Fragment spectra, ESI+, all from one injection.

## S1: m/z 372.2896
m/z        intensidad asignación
100.0762   218        C5H10NO+
199.1486   441        C15H19+
209.1330   681
211.1490   217        C16H19+
213.1644   367        C16H21+
225.1648   193        C17H21+
227.1436   658        C16H19O+
227.1805   245        C17H23+
229.1587   191        C16H21O+
319.2424   697        C24H31+
320.2461   190
337.2533   999        C24H33O+
338.2558   295
354.2791   628        C24H36NO+
Result: [M+H-2H2O]+ of C24H41NO4; best candidate, uncertain: CC(CCC(N)=O)C1CCC2C3C(O)CC4CC(O)CCC4(C)C3CC(O)C12C. Confidence 0.54. Elutes at 14.9 min.
Structure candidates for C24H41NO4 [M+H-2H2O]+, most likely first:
CC(CCC(N)=O)C1CCC2C3C(O)CC4CC(O)CCC4(C)C3CC(O)C12C 54%
other 46%

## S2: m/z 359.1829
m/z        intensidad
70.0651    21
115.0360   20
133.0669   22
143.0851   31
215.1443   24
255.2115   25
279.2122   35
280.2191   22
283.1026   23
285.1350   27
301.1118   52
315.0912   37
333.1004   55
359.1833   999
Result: Small ions: 70.0651 C4H8N+. Commonly read as 70.0651 (proline immonium), though other structures fit. Elutes at 15.0 min.

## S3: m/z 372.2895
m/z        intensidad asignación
100.0762   361        C5H10NO+
185.1335   218        C14H17+
199.1487   376        C15H19+
209.1332   570
213.1639   364        C16H21+
225.1641   228        C17H21+
227.1436   540        C16H19O+
227.1806   214        C17H23+
241.1949   184        C18H25+
295.2424   189        C22H31+
319.2430   660        C24H31+
337.2535   999        C24H33O+
338.2561   306
354.2795   581        C24H36NO+
Result: Tentatively CC(CCC(N)=O)C1CCC2C3C(O)CC4CC(O)CCC4(C)C3CC(O)C12C or a related isomer (C24H41NO4, [M+H-2H2O]+). Class: Steroids and steroid derivatives. Confidence 0.52. Elutes at 14.9 min.
Structure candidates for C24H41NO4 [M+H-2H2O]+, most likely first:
CC(CCC(N)=O)C1CCC2C3C(O)CC4CC(O)CCC4(C)C3CC(O)C12C 38%
other 62%

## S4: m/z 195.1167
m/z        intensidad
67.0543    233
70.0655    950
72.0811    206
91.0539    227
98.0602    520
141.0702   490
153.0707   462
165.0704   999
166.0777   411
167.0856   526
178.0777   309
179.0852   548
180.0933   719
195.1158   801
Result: The ion at 98.0602 would be the monomer if this is a proton-bound dimer. Precursor loses C2H4 to 167.0856, C3H6 to 153.0707. Small ions: 153.0707 C12H9+, 141.0702 C11H9+, 91.0539 C7H7+, 72.0811 C4H10N+. Commonly read as 91.0539 (benzyl or tropylium), though other structures fit. Elutes at 15.1 min.

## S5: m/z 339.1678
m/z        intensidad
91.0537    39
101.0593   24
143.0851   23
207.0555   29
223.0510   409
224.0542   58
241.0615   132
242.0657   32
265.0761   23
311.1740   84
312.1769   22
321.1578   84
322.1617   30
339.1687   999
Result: Tentative composition C18H24N2NaO3+. Elutes at 15.1 min.

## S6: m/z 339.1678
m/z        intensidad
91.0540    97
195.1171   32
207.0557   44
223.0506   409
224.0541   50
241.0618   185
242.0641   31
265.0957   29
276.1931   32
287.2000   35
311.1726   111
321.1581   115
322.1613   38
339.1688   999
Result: Tentative composition C18H24N2NaO3+. Elutes at 15.1 min.

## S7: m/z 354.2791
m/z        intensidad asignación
100.0761   423        C5H10NO+
131.0021   410
199.1488   538        C15H19+
209.1335   635        C16H17+
211.1487   298        C16H19+
213.1646   465        C16H21+
225.1642   303        C17H21+
227.1436   560        C16H19O+
227.1797   402        C17H23+
312.0546   529
319.2422   628        C24H31+
337.2531   999        C24H33O+
338.2572   355
354.2808   664        C24H36NO+ precursor
Result: Tentative composition C24H36NO+. Confidence 0.69. Elutes at 14.8 min.
Structure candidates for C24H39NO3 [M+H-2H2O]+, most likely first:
CC(CCC(N)=O)C1CCC2=C3CCC4CC(O)CCC4(C)C3CC(O)C21C 47%
other 53%

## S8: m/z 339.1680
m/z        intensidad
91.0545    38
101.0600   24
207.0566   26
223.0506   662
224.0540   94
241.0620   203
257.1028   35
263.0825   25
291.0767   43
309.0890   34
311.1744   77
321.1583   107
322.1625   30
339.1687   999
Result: Tentative composition C18H24N2NaO3+. Elutes at 15.2 min.

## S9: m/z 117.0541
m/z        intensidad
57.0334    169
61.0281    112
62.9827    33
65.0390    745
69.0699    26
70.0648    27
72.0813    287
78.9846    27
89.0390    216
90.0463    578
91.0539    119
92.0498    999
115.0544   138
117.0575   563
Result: Precursor loses C2H4O2 to 57.0334. Small ions: 65.0390 C5H5+, 61.0281 C2H5O2+, 57.0334 C3H5O+. Elutes at 14.7 min.

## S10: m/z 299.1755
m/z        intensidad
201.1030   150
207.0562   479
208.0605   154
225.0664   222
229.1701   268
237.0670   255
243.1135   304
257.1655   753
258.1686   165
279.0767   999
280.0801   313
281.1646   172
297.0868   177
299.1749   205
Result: Precursor loses C2H2O to 257.1655, C4H8 to 243.1135. Elutes at 15.1 min.

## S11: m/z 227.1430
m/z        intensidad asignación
56.9642    98
114.9713   147
117.0694   140        C9H9+
118.9434   99
131.0018   204
143.0861   999        C11H11+
144.0898   146
171.0804   117        C12H11O+
181.0772   114
181.1022   110        C14H13+
207.0556   176
209.0714   231
209.1332   215        C16H17+
227.1420   103        C16H19O+ precursor
Result: Tentative composition C16H19O+. Confidence 0.78. Elutes at 15.0 min.

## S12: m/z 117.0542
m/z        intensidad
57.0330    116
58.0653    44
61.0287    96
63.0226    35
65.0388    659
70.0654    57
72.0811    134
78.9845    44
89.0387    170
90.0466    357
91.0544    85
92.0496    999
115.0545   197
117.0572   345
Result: Tentative composition C5H9O3+. The call may need more than this one scan. Some main peaks are unassigned, so the spectrum may be mixed. Elutes at 14.7 min.

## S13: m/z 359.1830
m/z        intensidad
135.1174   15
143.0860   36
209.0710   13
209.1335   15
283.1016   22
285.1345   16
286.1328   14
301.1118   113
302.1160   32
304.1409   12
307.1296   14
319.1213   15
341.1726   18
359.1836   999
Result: Tentative composition C19H28NaO5+. The call may need more than this one scan. Elutes at 15.1 min.

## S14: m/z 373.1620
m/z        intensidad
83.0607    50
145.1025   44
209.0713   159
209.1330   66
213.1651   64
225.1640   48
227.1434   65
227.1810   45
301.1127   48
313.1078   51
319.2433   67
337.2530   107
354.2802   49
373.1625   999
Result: Small ions: 83.0607 C4H7N2+. Elutes at 15.0 min.

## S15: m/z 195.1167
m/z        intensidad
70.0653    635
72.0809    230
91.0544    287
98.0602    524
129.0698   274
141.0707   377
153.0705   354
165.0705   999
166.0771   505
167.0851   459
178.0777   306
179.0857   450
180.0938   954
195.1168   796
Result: The ion at 98.0602 would be the monomer if this is a proton-bound dimer. Precursor loses C2H4 to 167.0851, C3H6 to 153.0705. Small ions: 141.0707 C11H9+, 129.0698 C10H9+, 91.0544 C7H7+, 72.0809 C4H10N+. Commonly read as 91.0544 (benzyl or tropylium), though other structures fit. Elutes at 15.1 min.

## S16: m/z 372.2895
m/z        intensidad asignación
100.0756   430        C5H10NO+
197.1332   212        C15H17+
199.1489   509        C15H19+
209.1332   556
211.1483   257        C16H19+
213.1638   450        C16H21+
225.1644   275        C17H21+
227.1440   767        C16H19O+
227.1805   282        C17H23+
319.2431   620        C24H31+
337.2534   999        C24H33O+
338.2561   259
354.2793   731        C24H36NO+
355.2845   218
Result: Tentatively CC(CCC(N)=O)C1CCC2C3C(O)CC4CC(O)CCC4(C)C3CC(O)C12C or a related isomer (C24H41NO4, [M+H-2H2O]+). Confidence 0.52. Elutes at 14.9 min.
Structure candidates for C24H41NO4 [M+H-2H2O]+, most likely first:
CC(CCC(N)=O)C1CCC2C3C(O)CC4CC(O)CCC4(C)C3CC(O)C12C 38%
other 62%

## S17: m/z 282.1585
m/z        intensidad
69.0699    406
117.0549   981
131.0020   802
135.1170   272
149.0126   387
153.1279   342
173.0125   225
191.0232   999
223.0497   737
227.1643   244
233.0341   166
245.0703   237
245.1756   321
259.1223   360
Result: Small ions: 153.1279 C10H17O+, 135.1170 C10H15+, 117.0549 C5H9O3+, 69.0699 C5H9+. Elutes at 14.7 min.

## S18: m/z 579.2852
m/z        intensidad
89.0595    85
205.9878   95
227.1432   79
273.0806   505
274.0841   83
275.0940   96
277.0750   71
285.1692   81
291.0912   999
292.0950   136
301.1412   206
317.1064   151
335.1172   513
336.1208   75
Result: Small ions: 89.0595 C4H9O2+. Elutes at 14.8 min.

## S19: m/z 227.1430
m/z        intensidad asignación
69.0697    115        C5H9+
112.9911   86
117.0692   76         C9H9+
128.0625   129        C10H8+•
131.0022   253
143.0860   999        C11H11+
144.0895   102
149.0125   88
171.0810   76         C12H11O+
181.1014   91         C14H13+
183.1171   77         C14H15+
209.0728   91
209.1333   239        C16H17+
227.1438   96         C16H19O+ precursor
Result: Tentative composition C16H19O+. Confidence 0.78. Elutes at 15.0 min.

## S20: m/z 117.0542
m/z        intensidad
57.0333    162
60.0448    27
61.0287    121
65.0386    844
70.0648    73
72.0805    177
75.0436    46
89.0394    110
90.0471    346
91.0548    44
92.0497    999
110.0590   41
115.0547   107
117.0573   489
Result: Tentative composition C5H9O3+. The call may need more than this one scan. Some main peaks are unassigned, so the spectrum may be mixed. Elutes at 14.6 min.

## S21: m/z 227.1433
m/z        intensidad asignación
56.9649    92
79.0544    80         C6H7+
112.9906   82
119.9502   85
128.0625   93
131.0019   229
143.0856   999        C11H11+
144.0894   102
149.0131   126
181.1008   84         C14H13+
199.1485   81         C15H19+
207.0558   101
209.0715   103
209.1333   188        C16H17+
Result: Tentative composition C16H19O+. Confidence 0.78. Elutes at 15.0 min.

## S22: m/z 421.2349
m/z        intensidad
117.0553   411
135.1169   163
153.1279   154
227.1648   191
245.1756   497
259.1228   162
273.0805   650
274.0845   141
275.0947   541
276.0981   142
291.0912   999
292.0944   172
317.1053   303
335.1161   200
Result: Small ions: 153.1279 C10H17O+, 135.1169 C10H15+, 117.0553 C5H9O3+. Elutes at 14.8 min.

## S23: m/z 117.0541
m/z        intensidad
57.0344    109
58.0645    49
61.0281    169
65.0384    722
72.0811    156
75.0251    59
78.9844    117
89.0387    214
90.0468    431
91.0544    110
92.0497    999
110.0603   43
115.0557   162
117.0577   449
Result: Tentative composition C5H9O3+. The call may need more than this one scan. Some main peaks are unassigned, so the spectrum may be mixed. Elutes at 14.7 min.

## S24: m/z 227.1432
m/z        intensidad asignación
69.0699    187        C5H9+
83.0860    131        C6H11+
112.9918   79
128.0629   123        C10H8+•
131.0020   253
143.0859   999        C11H11+
144.0887   133
149.0121   90
171.0806   84         C12H11O+
184.1708   131
207.0560   109
209.1324   127        C16H17+
212.1659   88
227.1424   103        C16H19O+ precursor
Result: Tentative composition C16H19O+. Confidence 0.78. Elutes at 15.1 min.

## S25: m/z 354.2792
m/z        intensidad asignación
100.0760   288        C5H10NO+
101.0600   283
131.0029   311
199.1492   451        C15H19+
209.1327   614        C16H17+
211.1483   304        C16H19+
213.1648   589        C16H21+
227.1435   550        C16H19O+
227.1812   301
263.1779   226
319.2426   808        C24H31+
337.2535   999        C24H33O+
338.2575   263
354.2794   470        C24H36NO+ precursor
Result: [M+H-2H2O]+ of C24H39NO3; best candidate, uncertain: CC(CCC(N)=O)C1CCC2=C3CCC4CC(O)CCC4(C)C3CC(O)C21C. Confidence 0.62. Elutes at 14.9 min.
Structure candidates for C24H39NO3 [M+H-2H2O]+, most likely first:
CC(CCC(N)=O)C1CCC2=C3CCC4CC(O)CCC4(C)C3CC(O)C21C 62%
CC(CCC(N)=O)C1CCC2C3C(=O)CC4CC(O)CCC4(C)C3CCC12C 4%
other 34%

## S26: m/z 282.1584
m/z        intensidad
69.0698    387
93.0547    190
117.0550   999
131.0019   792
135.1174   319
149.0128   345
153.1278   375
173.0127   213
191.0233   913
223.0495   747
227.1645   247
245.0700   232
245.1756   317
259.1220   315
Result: Small ions: 153.1278 C10H17O+, 135.1174 C10H15+, 117.0550 C5H9O3+, 93.0547 C3H9O3+, 69.0698 C5H9+. Elutes at 14.7 min.

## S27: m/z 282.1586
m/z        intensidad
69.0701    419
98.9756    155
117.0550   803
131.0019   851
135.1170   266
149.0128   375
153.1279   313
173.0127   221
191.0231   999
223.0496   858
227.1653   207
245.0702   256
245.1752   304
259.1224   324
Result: Small ions: 153.1279 C10H17O+, 135.1170 C10H15+, 117.0550 C5H9O3+, 69.0701 C5H9+. Elutes at 14.7 min.

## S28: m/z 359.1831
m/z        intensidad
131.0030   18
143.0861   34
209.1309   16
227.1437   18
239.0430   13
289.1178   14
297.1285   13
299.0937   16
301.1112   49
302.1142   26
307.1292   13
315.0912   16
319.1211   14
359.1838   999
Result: Tentative composition C19H28NaO5+. Elutes at 15.0 min.

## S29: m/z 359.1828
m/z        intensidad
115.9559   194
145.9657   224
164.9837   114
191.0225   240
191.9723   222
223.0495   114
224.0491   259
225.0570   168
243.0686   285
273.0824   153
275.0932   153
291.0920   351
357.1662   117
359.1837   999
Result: Not annotated. Elutes at 14.8 min.

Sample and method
Sample origin: Pseudomonas aurantiaca
MS platform: maXis
Preparation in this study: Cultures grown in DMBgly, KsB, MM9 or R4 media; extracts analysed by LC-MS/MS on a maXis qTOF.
Strain: PB-St2
Medium: KsB
Data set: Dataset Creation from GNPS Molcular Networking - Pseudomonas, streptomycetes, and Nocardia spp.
Keywords: paired omics, Pseudomonas, Nocardia, Streptomycetes
Repository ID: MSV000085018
